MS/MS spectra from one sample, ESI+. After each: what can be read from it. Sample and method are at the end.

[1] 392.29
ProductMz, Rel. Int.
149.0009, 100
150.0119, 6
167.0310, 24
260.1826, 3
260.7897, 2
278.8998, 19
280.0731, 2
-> Reads as siloxane background ion. A better scan would help confirm this. (p = 0.93). Retention time: 3.6 min.

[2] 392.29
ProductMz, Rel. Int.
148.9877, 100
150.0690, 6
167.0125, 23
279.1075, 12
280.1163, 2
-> Reads as siloxane background ion. A better scan would help confirm this. (p = 0.93). Retention time: 3.7 min.

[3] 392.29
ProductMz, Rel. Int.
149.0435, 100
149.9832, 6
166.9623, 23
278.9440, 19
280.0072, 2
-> Reads as siloxane background ion. (p = 0.95). Retention time: 3.7 min.

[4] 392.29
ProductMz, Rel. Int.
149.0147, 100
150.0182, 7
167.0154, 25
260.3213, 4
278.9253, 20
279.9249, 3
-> Reads as siloxane background ion. A better scan would help confirm this. (p = 0.93). Retention time: 3.7 min.

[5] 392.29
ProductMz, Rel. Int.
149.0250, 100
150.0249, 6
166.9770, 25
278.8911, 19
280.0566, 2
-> Reads as siloxane background ion. A better scan would help confirm this. (p = 0.93). Retention time: 3.7 min.

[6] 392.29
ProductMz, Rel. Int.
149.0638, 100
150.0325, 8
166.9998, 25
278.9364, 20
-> Reads as siloxane background ion. A better scan would help confirm this. (p = 0.93). Retention time: 3.8 min.

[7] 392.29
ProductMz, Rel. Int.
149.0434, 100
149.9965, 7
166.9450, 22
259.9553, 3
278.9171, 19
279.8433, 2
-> Reads as siloxane background ion. A better scan would help confirm this. (p = 0.93). Retention time: 3.8 min.

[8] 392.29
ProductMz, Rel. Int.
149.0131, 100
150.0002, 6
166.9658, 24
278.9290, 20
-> Reads as siloxane background ion. A better scan would help confirm this. (p = 0.93). Retention time: 3.8 min.

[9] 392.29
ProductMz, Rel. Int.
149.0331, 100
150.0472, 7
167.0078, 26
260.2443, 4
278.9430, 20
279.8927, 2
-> Reads as siloxane background ion. A better scan would help confirm this. (p = 0.93). Retention time: 3.9 min.

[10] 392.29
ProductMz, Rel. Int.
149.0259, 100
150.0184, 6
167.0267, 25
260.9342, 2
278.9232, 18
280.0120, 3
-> Reads as siloxane background ion. A better scan would help confirm this. (p = 0.93). Retention time: 3.9 min.

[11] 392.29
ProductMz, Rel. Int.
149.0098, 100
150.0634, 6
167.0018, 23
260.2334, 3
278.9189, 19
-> Reads as siloxane background ion. A better scan would help confirm this. (p = 0.93). Retention time: 3.9 min.

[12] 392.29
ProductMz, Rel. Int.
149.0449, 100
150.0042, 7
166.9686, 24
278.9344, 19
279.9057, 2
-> Reads as siloxane background ion. (p = 0.95). Retention time: 4.0 min.

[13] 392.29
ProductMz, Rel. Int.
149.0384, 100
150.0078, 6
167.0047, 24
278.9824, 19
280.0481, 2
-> Reads as siloxane background ion. A better scan would help confirm this. (p = 0.93). Retention time: 4.0 min.

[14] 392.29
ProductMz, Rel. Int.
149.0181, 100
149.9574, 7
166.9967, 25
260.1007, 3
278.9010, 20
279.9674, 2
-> Reads as siloxane background ion. A better scan would help confirm this. (p = 0.93). Retention time: 4.0 min.

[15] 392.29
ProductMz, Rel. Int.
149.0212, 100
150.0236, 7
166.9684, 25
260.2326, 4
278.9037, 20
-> Reads as siloxane background ion. A better scan would help confirm this. (p = 0.93). Retention time: 4.1 min.

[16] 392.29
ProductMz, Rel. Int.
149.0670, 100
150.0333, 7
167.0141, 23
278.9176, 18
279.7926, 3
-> Reads as siloxane background ion. A better scan would help confirm this. (p = 0.93). Retention time: 4.1 min.

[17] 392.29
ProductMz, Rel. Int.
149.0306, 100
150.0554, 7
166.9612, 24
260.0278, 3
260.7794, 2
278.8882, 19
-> Reads as siloxane background ion. A better scan would help confirm this. (p = 0.93). Retention time: 4.2 min.

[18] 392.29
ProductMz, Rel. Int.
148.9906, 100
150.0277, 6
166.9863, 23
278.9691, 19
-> Reads as siloxane background ion. A better scan would help confirm this. (p = 0.93). Retention time: 4.2 min.

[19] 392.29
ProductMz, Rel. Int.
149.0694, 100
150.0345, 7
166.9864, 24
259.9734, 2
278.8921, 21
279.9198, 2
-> Reads as siloxane background ion. A better scan would help confirm this. (p = 0.93). Retention time: 4.2 min.

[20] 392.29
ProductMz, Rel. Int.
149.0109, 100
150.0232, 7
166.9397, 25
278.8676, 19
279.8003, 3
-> Reads as siloxane background ion. A better scan would help confirm this. (p = 0.93). Retention time: 4.2 min.

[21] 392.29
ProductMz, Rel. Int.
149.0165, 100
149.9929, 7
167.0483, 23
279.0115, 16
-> Reads as siloxane background ion. A better scan would help confirm this. (p = 0.93). Retention time: 4.2 min.

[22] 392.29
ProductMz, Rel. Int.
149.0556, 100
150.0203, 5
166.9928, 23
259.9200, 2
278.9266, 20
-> Reads as siloxane background ion. A better scan would help confirm this. (p = 0.93). Retention time: 4.3 min.

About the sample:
Organism: Thalassiosira pseudonana
Instrument: Thermo Scientific LTQ FT Ultra
Method: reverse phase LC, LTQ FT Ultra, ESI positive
Extract: 90:10 water:acetonitrile
Dataset: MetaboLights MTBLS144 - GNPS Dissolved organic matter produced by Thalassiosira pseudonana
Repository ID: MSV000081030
